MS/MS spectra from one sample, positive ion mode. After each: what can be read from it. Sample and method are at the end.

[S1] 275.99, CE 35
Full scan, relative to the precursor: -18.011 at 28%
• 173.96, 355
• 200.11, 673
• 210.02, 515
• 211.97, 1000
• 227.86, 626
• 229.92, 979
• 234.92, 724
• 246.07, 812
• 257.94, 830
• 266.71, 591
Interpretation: Reads as inorganic or metal-containing ion. Confidence 0.65. Eluted at 6376 s.

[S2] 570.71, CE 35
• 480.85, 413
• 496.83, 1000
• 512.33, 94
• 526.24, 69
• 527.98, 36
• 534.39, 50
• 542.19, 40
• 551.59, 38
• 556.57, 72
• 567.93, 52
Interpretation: Reads as inorganic or metal-containing ion. Confidence 0.65. Eluted at 6376 s.

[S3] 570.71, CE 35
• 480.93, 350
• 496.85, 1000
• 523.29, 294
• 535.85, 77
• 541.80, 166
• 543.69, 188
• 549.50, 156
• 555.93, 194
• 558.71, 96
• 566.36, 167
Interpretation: Reads as inorganic or metal-containing ion. Confidence 0.65. Eluted at 6381 s.

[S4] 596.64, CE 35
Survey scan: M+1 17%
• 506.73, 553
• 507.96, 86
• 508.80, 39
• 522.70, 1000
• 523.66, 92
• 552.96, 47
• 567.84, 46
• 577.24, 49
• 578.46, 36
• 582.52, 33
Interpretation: Reads as inorganic or metal-containing ion. Confidence 0.65. Eluted at 6382 s.

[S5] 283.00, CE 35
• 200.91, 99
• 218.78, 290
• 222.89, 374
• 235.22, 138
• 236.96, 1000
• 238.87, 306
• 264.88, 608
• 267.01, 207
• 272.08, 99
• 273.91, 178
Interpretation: Reads as inorganic or metal-containing ion. Confidence 0.65. Eluted at 6387 s.

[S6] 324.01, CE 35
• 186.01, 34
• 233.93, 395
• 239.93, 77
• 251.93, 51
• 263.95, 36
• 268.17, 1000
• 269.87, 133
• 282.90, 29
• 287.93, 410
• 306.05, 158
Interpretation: Reads as inorganic or metal-containing ion. Confidence 0.65. The spectrum may be mixed. Eluted at 6390 s.

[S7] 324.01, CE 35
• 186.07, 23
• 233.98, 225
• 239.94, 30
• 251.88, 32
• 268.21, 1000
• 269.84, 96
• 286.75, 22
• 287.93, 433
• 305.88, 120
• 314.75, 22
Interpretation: Reads as inorganic or metal-containing ion. Confidence 0.65. Eluted at 6393 s.

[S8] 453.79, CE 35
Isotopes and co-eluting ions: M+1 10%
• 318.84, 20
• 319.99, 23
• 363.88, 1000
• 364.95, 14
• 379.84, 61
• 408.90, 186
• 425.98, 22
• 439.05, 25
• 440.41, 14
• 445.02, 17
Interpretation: Reads as inorganic or metal-containing ion. Confidence 0.65. Eluted at 6396 s.

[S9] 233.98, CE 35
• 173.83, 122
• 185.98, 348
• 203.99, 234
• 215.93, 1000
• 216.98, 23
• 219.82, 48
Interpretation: Reads as inorganic or metal-containing ion. Confidence 0.65. Eluted at 6397 s.

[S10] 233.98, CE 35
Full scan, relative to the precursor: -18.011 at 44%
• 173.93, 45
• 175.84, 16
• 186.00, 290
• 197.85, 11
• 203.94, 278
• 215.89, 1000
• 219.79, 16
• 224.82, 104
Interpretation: Reads as inorganic or metal-containing ion. Confidence 0.65. Eluted at 6403 s.

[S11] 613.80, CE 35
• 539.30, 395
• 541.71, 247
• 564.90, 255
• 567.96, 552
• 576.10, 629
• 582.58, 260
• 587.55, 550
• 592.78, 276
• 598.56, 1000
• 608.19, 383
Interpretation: Reads as inorganic or metal-containing ion. Confidence 0.65. The spectrum may be mixed. Eluted at 6405 s.

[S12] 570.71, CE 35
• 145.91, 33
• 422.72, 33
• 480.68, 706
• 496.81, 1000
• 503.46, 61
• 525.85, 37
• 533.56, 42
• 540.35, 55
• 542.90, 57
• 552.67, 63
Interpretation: Reads as inorganic or metal-containing ion. Confidence 0.65. Eluted at 6407 s.

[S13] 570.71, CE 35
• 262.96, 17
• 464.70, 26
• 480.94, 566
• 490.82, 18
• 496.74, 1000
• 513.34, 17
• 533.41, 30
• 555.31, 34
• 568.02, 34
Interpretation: Reads as inorganic or metal-containing ion. Confidence 0.65. Eluted at 6410 s.

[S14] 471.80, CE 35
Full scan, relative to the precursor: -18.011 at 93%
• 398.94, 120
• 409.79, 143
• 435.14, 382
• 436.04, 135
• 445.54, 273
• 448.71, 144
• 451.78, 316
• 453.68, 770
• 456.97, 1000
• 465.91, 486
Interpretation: Reads as inorganic or metal-containing ion. Confidence 0.65. Eluted at 6418 s.

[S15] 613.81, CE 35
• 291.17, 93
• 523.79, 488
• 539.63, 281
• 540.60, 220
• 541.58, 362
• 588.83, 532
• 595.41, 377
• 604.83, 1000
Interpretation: Reads as inorganic or metal-containing ion. Confidence 0.65. The spectrum may be mixed. Eluted at 6418 s.

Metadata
Listed for the study as a whole: food metagenome, blank sample
Mass spectrometer: LTQ-FT (Thermo Fisher Scientific)
Sample: food: Honey; organism: food metagenome
Data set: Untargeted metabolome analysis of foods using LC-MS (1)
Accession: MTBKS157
